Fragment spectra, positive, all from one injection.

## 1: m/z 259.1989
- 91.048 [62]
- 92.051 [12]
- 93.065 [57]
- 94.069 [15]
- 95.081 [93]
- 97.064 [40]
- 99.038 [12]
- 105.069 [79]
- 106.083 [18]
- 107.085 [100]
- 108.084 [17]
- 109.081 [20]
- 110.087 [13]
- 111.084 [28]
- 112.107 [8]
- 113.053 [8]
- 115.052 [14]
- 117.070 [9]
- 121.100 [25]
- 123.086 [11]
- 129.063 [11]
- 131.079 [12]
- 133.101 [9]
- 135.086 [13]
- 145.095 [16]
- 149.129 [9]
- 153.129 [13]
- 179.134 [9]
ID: Fragments with one fitting formula: 145.095 C6H13N2O2+, 131.079 C5H11N2O2+. No formula scored well. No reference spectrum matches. RT = 1005 s

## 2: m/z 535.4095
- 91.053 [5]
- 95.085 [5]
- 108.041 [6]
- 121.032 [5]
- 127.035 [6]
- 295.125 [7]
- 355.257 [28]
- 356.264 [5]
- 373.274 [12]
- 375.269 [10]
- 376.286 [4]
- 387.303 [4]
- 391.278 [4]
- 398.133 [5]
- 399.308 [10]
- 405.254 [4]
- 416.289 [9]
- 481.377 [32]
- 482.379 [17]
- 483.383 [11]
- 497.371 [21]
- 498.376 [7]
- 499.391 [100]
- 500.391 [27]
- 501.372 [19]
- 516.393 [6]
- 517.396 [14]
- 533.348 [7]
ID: Best ion formula, uncertain: C31H55N2O5+. RT = 987 s.
Peaks: 517.396: C31H53N2O4+ (loss of H2O); 501.372: C30H49N2O4+ (loss of CH6O); 499.391: C31H51N2O3+ (loss of 2 H2O); 482.379: C28H52NO5+ (loss of C3H3N); 481.377: C31H49N2O2+ (loss of 3 H2O); 399.308: C23H43O5+ (loss of C8H12N2); 391.278: C24H39O4+ (loss of C7H16N2O); 376.286: C23H38NO3+ (loss of C8H17NO2); 373.274: C24H37O3+ (loss of C7H18N2O2); 355.257: C19H35N2O4+ (loss of C12H20O); 295.125: C14H19N2O5+; 95.085: C7H11+; 91.053: C7H7+

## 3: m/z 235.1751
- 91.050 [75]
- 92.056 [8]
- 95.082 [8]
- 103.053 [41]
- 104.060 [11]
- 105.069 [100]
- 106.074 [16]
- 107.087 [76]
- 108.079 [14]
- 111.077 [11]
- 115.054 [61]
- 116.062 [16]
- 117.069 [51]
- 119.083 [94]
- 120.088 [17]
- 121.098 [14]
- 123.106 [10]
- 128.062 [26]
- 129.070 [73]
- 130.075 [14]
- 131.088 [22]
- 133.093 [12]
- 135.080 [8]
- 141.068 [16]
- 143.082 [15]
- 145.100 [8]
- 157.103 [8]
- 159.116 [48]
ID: Tentative formulas, best first: C9H23N4O3+ (score 0.35, explains 69%). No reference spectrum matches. RT = 1003 s

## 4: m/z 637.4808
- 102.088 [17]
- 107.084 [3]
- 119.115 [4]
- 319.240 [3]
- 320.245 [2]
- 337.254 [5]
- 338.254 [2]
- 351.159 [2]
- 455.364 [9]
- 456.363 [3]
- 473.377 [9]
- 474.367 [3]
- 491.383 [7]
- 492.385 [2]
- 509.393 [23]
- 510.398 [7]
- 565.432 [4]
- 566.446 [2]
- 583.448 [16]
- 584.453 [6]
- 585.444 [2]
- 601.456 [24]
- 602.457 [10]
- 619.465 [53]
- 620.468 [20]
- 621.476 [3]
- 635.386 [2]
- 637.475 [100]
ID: Precursor loses H2O to 619.465, 2 H2O to 601.456, 3 H2O to 583.448. No formula scored well. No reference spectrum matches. RT = 950 s

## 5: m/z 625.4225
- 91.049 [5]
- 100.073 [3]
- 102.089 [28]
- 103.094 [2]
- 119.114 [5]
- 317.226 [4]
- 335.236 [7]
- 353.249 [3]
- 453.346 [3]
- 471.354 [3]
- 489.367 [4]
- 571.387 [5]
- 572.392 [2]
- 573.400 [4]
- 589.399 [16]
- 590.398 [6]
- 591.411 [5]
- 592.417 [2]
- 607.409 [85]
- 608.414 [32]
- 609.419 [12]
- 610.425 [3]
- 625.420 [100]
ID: Precursor loses H2O to 607.409, 2 H2O to 589.399. No formula scored well. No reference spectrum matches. RT = 1003 s

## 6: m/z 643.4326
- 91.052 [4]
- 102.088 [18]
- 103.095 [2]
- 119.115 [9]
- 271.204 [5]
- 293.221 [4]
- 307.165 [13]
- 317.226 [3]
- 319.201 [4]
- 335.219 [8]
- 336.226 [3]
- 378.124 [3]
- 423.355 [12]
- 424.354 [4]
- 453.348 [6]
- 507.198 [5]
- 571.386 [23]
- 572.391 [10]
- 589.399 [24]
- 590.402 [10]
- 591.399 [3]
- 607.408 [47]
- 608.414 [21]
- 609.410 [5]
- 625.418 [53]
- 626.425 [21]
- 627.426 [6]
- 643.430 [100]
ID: Precursor loses H2O to 625.418, 2 H2O to 607.408, 3 H2O to 589.399. Fragments with one fitting formula: 119.115 C5H15N2O+. No formula scored well. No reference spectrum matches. RT = 952 s

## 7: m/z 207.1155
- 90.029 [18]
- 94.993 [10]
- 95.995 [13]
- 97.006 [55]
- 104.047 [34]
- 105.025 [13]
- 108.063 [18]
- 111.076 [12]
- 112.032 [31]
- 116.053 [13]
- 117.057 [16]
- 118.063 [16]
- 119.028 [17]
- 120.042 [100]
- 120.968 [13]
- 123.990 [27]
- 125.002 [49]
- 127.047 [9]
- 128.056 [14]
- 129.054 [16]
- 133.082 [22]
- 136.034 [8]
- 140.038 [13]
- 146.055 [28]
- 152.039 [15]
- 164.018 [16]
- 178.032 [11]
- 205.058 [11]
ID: Precursor loses C3H9NO2 to 116.053. No formula scored well. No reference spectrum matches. RT = 959 s

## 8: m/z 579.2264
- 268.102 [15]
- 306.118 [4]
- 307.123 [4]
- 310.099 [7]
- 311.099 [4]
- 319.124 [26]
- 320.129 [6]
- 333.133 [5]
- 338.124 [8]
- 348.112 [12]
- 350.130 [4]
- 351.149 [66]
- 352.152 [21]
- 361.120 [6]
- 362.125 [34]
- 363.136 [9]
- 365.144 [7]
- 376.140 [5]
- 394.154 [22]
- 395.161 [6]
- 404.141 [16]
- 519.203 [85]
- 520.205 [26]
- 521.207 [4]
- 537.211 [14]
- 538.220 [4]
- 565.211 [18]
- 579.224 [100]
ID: Precursor loses C2H2O to 537.211, C2H4O2 to 519.203. No formula scored well. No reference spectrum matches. RT = 1024 s

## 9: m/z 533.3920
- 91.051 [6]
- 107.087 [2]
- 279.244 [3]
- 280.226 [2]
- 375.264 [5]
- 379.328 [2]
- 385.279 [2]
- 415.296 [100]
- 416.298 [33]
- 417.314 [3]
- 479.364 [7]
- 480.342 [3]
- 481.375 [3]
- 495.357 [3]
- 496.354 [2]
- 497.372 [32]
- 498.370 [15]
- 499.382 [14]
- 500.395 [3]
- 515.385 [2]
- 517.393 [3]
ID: Precursor loses 2 H2O to 497.372. Tentative formulas, best first: C31H53N2O5+ (score 0.67, explains 90%). Top candidate: [M+H]+ of C31H52N2O5. If C31H53N2O5+: main product ions: 497.372 C31H49N2O3+, 479.364 C31H47N2O2+, 375.264 C22H35N2O3+, 91.051 C2H7N2O2+. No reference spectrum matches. RT = 1018 s

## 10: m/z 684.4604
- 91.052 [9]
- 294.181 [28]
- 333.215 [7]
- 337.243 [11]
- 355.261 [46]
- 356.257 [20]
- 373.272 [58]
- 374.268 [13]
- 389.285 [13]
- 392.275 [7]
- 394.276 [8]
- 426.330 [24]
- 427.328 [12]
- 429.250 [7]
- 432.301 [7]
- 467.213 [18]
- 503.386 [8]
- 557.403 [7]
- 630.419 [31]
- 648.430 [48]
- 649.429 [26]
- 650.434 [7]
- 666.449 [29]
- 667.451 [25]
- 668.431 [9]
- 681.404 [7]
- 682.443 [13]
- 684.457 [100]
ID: Precursor loses H2O to 666.449, 2 H2O to 648.430. No formula scored well. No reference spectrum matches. RT = 1014 s

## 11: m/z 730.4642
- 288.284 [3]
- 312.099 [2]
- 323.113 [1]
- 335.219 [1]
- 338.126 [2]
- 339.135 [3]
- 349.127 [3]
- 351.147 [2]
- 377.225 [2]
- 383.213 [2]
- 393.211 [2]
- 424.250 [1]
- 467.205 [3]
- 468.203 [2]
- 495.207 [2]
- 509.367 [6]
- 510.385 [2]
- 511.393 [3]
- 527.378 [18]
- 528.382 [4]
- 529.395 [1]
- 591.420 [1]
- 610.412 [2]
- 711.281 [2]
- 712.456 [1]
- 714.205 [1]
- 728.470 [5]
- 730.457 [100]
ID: Best ion formula, uncertain: C38H65N3NaO9+. RT = 942 s.
Peaks: 730.457: C38H65N3NaO9+ (precursor); 712.456: C38H63N3NaO8+ (loss of H2O); 527.378: C30H52N2NaO4+; 467.205: C22H31N2O9+; 424.250: C19H38NO9+
Structure candidates for C38H65N3O9 [M+Na]+, most likely first: CC(=O)NC1C(OC2CCC3(C)C(CCC4C3CCC3(C)C(C(C)CCC(=O)NCCCCC(N)C(=O)O)CCC43)C2)OC(CO)C(O)C1O (in silico): 11%; none of these: 89%

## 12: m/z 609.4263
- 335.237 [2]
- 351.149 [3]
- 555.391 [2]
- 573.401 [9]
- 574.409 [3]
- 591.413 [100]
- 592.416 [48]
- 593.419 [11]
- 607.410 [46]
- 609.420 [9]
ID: Precursor loses H2O to 591.413. Tentative formulas, best first: C37H57N2O5+ (score 0.62, explains 81%). If C37H57N2O5+: main product ions: 591.413 C37H55N2O4+, 573.401 C37H53N2O3+. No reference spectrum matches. RT = 947 s

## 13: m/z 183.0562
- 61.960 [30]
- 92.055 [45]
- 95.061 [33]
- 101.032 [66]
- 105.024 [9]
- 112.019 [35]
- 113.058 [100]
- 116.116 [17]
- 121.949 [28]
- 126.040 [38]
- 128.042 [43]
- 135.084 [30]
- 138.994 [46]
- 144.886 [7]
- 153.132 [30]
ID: No formula scored well. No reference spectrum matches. RT = 1010 s

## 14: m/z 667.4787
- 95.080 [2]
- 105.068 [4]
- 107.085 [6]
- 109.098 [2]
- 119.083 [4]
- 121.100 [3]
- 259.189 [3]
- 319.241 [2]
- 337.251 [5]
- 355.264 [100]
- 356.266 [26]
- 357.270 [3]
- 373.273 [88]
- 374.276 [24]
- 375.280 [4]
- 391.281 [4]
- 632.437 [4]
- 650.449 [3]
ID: Tentative formulas, best first: C39H63N4O5+ (score 0.28, explains 95%). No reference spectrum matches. RT = 1001 s

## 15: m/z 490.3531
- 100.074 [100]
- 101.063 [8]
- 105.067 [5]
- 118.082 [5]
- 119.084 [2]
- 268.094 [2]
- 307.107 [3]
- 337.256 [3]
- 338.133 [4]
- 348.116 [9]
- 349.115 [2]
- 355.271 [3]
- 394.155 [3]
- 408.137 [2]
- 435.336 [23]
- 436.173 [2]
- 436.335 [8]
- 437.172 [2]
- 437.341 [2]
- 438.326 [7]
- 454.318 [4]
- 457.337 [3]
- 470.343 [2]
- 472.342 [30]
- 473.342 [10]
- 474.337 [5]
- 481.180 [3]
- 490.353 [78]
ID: Best ion formula, uncertain: C29H48NO5+. RT = 974 s.
Peaks: 490.353: C29H48NO5+ (precursor); 472.342: C29H46NO4+ (loss of H2O); 436.335: C26H46NO4+ (loss of C3H2O); 100.074: C5H10NO+

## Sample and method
Sample origin: Streptomyces fradiae
Acquired on: micrOTOF-Q II
Run details: method: C18 reverse phase, ESI positive, micrOTOF-Q II; extract: ethyl acetate; medium: A1 liquid medium; insecticidal activity class: A; material: bacterial culture extract
Title: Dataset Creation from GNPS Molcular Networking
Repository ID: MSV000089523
